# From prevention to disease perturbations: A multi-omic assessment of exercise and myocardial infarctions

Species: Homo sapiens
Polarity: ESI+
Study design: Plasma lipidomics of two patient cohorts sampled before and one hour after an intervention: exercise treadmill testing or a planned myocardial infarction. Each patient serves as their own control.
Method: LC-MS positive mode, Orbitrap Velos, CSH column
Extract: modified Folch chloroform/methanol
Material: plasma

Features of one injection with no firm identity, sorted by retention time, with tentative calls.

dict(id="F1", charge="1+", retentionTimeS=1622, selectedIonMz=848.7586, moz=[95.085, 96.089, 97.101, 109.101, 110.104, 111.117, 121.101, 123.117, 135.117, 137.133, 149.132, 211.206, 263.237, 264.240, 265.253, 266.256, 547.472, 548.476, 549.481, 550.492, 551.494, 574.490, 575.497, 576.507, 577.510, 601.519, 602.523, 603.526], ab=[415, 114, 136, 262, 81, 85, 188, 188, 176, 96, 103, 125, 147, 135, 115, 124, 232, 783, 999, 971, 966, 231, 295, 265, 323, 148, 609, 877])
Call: Ion formula C53H100NO6+; adduct and structure open. The selected precursor is its M+2 isotope peak.

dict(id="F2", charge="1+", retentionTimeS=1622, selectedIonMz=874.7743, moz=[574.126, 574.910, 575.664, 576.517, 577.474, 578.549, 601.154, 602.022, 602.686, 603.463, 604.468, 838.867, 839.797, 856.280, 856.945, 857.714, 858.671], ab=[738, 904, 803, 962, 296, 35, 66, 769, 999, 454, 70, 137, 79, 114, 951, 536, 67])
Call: Best ion formula, uncertain: C55H102NO6+. The selected precursor is its M+2 isotope peak.

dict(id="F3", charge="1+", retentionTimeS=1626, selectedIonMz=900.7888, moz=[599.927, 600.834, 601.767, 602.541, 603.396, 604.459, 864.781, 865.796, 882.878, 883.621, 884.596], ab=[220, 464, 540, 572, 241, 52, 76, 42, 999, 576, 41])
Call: Best ion formula, uncertain: C57H104NO6+. The selected precursor is its M+2 isotope peak.

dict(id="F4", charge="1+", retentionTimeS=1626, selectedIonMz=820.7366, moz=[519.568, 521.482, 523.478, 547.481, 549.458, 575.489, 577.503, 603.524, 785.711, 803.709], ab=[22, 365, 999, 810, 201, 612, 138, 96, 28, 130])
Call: Ion formula C51H98NO6+; adduct and structure open. Likely class: Glycerolipids. A better scan would help confirm this.
Peaks: 575.489 = C36H65NO4+•; 803.709 = C51H95O6+ (NH3 lost)

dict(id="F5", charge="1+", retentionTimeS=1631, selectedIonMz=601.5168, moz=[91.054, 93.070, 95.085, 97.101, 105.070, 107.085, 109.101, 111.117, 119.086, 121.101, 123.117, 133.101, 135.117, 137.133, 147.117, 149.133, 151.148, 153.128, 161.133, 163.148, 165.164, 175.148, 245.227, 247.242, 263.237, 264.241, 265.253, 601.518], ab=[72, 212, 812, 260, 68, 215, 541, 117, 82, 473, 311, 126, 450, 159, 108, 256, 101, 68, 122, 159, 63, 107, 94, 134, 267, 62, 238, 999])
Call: Best ion formula, uncertain: C39H69O4+.
Peaks: 91.054 = C7H7+; 93.070 = C7H9+; 95.085 = C7H11+; 97.101 = C7H13+; 105.070 = C8H9+; 107.085 = C8H11+; 109.101 = C8H13+; 111.117 = C8H15+; 119.086 = C9H11+; 121.101 = C9H13+; 123.117 = C9H15+; 133.101 = C10H13+; 135.117 = C10H15+; 137.133 = C10H17+; 147.117 = C11H15+; 149.133 = C11H17+; 151.148 = C11H19+; 153.128 = C10H17O+; 161.133 = C12H17+; 163.148 = C12H19+; 165.164 = C12H21+; 175.148 = C13H19+; 245.227 = C18H29+; 247.242 = C18H31+; 263.237 = C18H31O+; 265.253 = C18H33O+; 601.518 = precursor

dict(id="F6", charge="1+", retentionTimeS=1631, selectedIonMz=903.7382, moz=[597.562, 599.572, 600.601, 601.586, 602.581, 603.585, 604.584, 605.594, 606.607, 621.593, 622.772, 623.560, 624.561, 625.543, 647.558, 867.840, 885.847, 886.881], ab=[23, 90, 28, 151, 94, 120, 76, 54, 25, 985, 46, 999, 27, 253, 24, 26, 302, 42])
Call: Ion C57H100NaO6+, likely [M+Na]+ of C57H100O6; structure open. A better scan would help confirm this.
Peaks: 599.572 = C39H76NaO2+; 621.593 = C42H78NaO+; 625.543 = C38H73O6+

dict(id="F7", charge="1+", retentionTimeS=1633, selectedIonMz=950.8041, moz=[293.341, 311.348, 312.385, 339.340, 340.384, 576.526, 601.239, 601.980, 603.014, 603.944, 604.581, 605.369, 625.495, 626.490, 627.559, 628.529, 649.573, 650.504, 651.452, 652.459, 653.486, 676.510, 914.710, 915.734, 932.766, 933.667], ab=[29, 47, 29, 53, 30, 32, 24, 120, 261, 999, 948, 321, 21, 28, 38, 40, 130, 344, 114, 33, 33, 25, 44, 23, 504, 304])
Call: Best ion formula, uncertain: C61H106NO6+. The selected precursor is its M+2 isotope peak.

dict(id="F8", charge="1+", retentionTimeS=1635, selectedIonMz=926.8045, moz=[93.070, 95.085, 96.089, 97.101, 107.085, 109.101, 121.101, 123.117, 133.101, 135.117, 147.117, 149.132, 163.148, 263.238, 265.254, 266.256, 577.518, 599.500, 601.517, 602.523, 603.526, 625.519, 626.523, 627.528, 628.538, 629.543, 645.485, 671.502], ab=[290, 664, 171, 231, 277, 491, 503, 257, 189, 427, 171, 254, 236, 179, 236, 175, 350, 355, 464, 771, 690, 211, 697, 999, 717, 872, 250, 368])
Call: Ion formula C59H106NO6+; adduct and structure open. The selected precursor is its M+2 isotope peak.

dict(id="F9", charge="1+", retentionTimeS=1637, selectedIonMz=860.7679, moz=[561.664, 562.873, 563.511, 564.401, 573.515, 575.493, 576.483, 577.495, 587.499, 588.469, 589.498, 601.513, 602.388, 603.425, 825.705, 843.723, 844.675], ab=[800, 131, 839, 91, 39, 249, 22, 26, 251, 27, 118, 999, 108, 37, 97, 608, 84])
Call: Ion formula C54H102NO6+; adduct and structure open.

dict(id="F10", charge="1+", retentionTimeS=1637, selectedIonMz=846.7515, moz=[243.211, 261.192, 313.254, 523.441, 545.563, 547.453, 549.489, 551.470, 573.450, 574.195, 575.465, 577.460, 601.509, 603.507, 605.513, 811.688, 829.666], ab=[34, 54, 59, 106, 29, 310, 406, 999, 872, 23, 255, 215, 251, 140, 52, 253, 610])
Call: Ion formula C53H100NO6+; adduct and structure open. Much of the strong signal is not assigned to this ion.

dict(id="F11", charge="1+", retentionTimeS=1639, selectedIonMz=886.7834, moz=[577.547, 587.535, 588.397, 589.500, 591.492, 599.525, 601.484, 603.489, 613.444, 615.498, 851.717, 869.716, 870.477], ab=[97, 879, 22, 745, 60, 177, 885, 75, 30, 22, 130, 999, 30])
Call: Best ion formula, uncertain: C56H104NO6+.

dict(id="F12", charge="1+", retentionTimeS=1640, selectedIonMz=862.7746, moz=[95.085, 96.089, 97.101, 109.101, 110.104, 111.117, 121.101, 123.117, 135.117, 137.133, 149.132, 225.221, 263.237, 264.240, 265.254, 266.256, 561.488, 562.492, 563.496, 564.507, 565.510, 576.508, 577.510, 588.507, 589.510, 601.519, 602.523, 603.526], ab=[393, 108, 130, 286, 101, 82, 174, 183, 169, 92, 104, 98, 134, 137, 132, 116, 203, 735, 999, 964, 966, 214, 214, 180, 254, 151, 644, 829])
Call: Best ion formula, uncertain: C54H102NO6+. The selected precursor is its M+2 isotope peak.

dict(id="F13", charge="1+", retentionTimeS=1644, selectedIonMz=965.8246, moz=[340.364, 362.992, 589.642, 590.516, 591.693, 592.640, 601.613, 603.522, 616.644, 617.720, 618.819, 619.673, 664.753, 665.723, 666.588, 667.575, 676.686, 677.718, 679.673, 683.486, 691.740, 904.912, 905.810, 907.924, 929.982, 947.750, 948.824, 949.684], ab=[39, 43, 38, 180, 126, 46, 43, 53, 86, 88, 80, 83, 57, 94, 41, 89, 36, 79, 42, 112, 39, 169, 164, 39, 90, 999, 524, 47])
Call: Best ion formula, uncertain: C61H109N2O6+. This ion alone may not settle the call.

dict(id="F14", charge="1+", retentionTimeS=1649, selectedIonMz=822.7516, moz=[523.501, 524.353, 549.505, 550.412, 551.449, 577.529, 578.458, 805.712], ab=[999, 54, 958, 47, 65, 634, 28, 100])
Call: Best ion formula, uncertain: C51H100NO6+.

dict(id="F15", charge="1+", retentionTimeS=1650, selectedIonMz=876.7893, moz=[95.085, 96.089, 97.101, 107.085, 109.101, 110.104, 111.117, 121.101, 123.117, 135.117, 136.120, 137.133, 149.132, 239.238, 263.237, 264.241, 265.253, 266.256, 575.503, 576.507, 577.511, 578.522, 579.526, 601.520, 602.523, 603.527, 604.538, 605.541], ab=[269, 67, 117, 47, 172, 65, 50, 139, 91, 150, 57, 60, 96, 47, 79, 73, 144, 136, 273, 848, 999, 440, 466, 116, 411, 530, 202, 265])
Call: Ion formula C55H104NO6+; adduct and structure open. The selected precursor is its M+2 isotope peak.

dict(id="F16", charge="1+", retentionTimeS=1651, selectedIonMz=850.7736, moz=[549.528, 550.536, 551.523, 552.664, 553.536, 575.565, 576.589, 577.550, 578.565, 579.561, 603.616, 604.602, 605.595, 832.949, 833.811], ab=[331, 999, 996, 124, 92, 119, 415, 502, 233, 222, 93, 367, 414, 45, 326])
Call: Best ion formula, uncertain: C53H102NO6+. The selected precursor is its M+2 isotope peak.

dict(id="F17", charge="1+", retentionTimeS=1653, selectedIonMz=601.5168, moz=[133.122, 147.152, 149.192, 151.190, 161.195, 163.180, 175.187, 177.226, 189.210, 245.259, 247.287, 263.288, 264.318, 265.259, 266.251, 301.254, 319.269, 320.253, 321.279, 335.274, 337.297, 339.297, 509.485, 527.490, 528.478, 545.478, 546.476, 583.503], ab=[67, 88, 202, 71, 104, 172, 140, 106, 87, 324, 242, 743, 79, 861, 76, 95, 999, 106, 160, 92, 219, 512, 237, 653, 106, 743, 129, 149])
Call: Best ion formula, uncertain: C39H69O4+. A better scan would help confirm this. Much of the strong signal is not assigned to this ion.

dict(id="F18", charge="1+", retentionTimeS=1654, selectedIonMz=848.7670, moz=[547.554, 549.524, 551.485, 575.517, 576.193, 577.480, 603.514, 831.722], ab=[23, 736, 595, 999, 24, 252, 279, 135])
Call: Best ion formula, uncertain: C53H102NO6+.

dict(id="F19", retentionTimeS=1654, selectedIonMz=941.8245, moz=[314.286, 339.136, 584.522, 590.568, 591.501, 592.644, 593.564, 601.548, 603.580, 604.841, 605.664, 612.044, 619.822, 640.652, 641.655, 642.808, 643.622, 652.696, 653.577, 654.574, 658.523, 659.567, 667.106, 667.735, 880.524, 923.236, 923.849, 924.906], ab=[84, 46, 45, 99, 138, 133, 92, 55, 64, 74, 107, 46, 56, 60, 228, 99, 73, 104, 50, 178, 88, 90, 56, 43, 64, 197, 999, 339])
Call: Ion formula C59H109N2O6+; adduct and structure open. This ion alone may not settle the call.
